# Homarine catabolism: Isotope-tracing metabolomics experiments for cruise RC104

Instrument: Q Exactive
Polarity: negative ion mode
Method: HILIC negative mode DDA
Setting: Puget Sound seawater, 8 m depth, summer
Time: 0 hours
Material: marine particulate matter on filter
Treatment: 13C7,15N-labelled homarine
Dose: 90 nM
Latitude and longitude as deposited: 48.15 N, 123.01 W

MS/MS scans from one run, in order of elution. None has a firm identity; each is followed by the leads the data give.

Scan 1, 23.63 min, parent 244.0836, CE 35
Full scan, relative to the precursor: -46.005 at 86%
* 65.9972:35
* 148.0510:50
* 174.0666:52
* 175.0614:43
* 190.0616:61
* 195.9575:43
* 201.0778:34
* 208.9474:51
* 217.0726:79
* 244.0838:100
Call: Mass differences fit HCN to 217.0726, HNCO to 201.0778. Tentative composition C11H10N5O2-. A better scan would help confirm this.

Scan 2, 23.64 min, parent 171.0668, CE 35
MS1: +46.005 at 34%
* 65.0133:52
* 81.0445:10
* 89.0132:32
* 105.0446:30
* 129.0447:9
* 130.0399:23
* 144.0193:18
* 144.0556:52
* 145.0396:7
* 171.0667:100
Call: Mass differences fit HCN to 144.0556.

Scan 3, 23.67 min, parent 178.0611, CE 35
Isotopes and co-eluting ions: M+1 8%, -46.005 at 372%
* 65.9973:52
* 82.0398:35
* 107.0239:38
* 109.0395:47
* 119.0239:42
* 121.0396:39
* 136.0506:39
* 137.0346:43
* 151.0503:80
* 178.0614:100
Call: Mass differences fit HCN to 151.0503, C2H2O to 136.0506.
